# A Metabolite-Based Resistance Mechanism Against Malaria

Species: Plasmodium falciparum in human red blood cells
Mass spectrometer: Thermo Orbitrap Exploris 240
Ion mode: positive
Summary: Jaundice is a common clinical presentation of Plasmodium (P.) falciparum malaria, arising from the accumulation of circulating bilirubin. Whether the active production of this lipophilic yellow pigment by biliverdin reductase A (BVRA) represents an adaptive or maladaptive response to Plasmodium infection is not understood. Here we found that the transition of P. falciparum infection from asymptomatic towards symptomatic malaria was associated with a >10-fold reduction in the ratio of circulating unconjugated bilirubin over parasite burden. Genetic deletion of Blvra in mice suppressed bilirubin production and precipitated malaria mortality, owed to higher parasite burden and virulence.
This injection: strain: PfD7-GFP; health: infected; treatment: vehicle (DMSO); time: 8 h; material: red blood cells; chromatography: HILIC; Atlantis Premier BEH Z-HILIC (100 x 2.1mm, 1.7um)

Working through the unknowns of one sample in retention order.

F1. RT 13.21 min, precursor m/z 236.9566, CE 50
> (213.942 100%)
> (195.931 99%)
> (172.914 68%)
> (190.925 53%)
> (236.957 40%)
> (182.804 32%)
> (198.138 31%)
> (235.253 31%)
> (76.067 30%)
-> Likely inorganic or metal-containing ion. (p = 0.80)

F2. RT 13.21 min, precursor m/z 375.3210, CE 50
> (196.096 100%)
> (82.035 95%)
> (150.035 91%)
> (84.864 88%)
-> Best ion formula, uncertain: C20H43N2O4+. This scan alone may not settle the call. Some main peaks are unassigned, so the spectrum may be mixed.

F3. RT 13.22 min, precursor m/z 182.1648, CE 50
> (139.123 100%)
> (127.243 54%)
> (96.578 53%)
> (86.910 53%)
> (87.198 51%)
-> Ion formula C10H20N3+; adduct and structure open. This scan alone may not settle the call. Some main peaks are unassigned, so the spectrum may be mixed. The spectrum may be mixed.

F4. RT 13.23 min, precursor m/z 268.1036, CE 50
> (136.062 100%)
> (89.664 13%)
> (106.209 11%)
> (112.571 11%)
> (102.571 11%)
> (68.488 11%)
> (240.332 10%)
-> Ion formula C10H14N5O4+; adduct and structure open. This scan alone may not settle the call. (p = 0.95).
Candidates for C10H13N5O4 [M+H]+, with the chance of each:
  2-(hydroxymethyl)-5-(2-imino-1H-purin-9-yl)oxolane-3,4-diol, N=c1nc2c(c[nH]1)ncn2C1OC(CO)C(O)C1O (0.13)
  Adenosine, Nc1ncnc2c1ncn2C1OC(CO)C(O)C1O (0.04)
  2-(6-aminopurin-9-yl)oxane-3,4,5-triol, Nc1ncnc2c1ncn2C1OCC(O)C(O)C1O (0.04)
  other (0.79)
Annotated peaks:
  136.062 = C5H6N5+ (loss of C5H8O4)

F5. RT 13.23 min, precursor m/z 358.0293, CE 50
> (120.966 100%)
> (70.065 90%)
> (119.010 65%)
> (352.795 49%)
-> Best ion formula, uncertain: C11H14NNaO9P+. (p = 0.51).
Candidates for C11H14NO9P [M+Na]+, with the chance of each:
  nicotinate mononucleotide, O=C([O-])c1ccc[n+](C2OC(COP(=O)(O)O)C(O)C2O)c1 (0.48)
  other (0.52)
Annotated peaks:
  70.065 = C4H8N+
  119.010 = C5H4NaO2+

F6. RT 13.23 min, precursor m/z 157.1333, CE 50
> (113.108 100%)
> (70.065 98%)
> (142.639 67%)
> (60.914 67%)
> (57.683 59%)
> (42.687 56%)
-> Ion C8H17N2O+, likely [M+H]+ of C8H16N2O; structure open. Some main peaks are unassigned, so the spectrum may be mixed.

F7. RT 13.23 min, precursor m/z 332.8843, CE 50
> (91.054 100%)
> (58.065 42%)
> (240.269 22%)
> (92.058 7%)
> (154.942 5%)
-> By mass alone: 91.054 C7H7+, 58.065 C3H8N+. Formula: undetermined. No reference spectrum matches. The spectrum may be mixed.

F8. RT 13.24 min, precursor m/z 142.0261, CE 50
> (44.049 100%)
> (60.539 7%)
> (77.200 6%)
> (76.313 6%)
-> Ion C2H9NO4P+, likely [M+H]+ of C2H8NO4P; structure open. This scan alone may not settle the call. (p = 0.73).
Candidates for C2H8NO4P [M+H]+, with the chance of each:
  Ethanolamine phosphate, NCCOP(=O)(O)O (0.45)
  other (0.55)
Annotated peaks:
  44.049 = C2H6N+ (loss of H3PO4)

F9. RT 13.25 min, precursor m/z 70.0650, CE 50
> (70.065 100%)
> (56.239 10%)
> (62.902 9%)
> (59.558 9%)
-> Best ion formula, uncertain: C4H8N+. This scan alone may not settle the call.

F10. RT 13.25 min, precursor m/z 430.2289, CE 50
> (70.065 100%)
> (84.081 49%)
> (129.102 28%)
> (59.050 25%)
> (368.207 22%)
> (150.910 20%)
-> Ion C18H32N5O7+, likely [M+H]+ of C18H31N5O7; structure open. Class: Polypeptides. This scan alone may not settle the call. (p = 0.90).
Annotated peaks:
  59.050 = C3H7O+
  70.065 = C4H8N+
  84.081 = C5H10N+
  129.102 = C6H13N2O+

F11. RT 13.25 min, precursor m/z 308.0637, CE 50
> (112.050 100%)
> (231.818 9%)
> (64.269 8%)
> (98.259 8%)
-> Ion C9H15N3O7P+, likely [M+H]+ of C9H14N3O7P; structure open. This scan alone may not settle the call. (p = 0.77).
Candidates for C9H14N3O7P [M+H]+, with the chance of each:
  2'-deoxycytidine 5'-monophosphate, Nc1ccn(C2CC(O)C(COP(=O)(O)O)O2)c(=O)n1 (0.35)
  2'-Deoxycytidine-3'-monophosphate, Nc1ccn(C2CC(OP(=O)(O)O)C(CO)O2)c(=O)n1 (0.08)
  other (0.57)
Annotated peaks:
  112.050 = C4H6N3O+ (loss of C5H9O6P)

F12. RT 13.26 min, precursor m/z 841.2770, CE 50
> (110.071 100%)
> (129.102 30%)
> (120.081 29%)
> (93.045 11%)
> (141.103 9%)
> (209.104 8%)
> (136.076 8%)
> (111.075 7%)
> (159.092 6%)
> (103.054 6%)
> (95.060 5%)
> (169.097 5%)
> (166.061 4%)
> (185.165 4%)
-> By mass alone: 159.092 C10H11N2+, 129.102 C6H13N2O+, 120.081 C8H10N+, 110.071 C5H8N3+, 103.054 C8H7+, 93.045 C5H5N2+. Formula: undetermined. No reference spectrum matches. The spectrum may be mixed.

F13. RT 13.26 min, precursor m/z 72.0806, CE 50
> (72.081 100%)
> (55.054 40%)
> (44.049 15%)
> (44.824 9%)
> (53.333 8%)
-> Ion C4H10N+, likely [M+H]+ of C4H9N; structure open. (p = 0.88).
Candidates, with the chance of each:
  Pyrrolidine, C1CCNC1 as [M+H]+ (0.22)
  1-aminobutan-2-ol, CCC(O)CN as [M+H-H2O]+ (0.03)
  other (0.75)
Annotated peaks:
  44.049 = C2H6N+ (loss of C2H4)
  55.054 = C4H7+ (loss of NH3)
  72.081 = C4H10N+ precursor

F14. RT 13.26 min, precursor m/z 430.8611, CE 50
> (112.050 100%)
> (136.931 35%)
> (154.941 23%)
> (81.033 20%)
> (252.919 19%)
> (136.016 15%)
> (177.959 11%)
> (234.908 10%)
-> Likely inorganic or metal-containing ion. (p = 0.80) The spectrum may be mixed.

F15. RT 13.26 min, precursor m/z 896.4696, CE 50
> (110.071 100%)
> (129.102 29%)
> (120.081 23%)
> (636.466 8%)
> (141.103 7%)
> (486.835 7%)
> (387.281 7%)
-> By mass alone: 141.103 C7H13N2O+, 129.102 C6H13N2O+, 120.081 C8H10N+, 110.071 C5H8N3+. Formula: undetermined. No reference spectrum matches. The spectrum may be mixed.

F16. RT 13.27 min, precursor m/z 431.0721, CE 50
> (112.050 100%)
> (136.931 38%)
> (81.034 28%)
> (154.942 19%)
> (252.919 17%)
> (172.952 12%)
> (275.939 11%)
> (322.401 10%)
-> Best ion formula, uncertain: C11H21N4O10P2+. (p = 0.66).
Candidates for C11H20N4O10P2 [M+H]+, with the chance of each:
  NCCOP(=O)(O)OP(=O)(O)OCC1OC(n2ccc(N)nc2=O)CC1O (0.41)
  CMP-2-aminoethylphosphonate, NCCP(=O)(O)OP(=O)(O)OCC1OC(n2ccc(N)nc2=O)C(O)C1O (0.05)
  other (0.54)
Annotated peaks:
  81.034 = C5H5O+
  112.050 = C4H6N3O+
  172.952 = C4NO5P+•

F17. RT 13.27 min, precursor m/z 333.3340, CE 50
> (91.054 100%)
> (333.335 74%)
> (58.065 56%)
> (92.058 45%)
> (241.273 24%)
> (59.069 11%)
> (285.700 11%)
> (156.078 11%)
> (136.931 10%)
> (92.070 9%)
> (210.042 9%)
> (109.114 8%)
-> [M]+ of C23H42N; probably Benzyl-dimethyl-tetradecylammonium, CCCCCCCCCCCCCC[N+](C)(C)Cc1ccccc1 or a near isomer. Class: Benzene and substituted derivatives. The selected precursor is its M+1 isotope peak. (p = 0.90)

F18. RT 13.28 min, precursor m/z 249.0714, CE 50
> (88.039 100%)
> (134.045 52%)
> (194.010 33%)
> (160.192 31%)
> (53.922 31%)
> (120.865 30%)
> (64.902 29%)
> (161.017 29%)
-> Tentatively Aspartyl-Aspartate, NC(CC(=O)O)C(=O)NC(CC(=O)O)C(=O)O or a related isomer (C8H12N2O7, [M+H]+). Some main peaks are unassigned, so the spectrum may be mixed.

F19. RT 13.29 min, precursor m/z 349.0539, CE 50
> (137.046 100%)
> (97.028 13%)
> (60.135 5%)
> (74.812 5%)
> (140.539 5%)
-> Likely Inosine-5'-monophosphate, O=c1nc[nH]c2c1ncn2C1OC(COP(=O)(O)O)C(O)C1O (C10H13N4O8P, [M+H]+). Class: Purine nucleotides. (p = 0.88).
Candidates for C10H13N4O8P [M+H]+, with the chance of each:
  Inosine-5'-monophosphate, O=c1nc[nH]c2c1ncn2C1OC(COP(=O)(O)O)C(O)C1O (0.88)
  other (0.12)
Annotated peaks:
  97.028 = C5H5O2+
  137.046 = C5H5N4O+
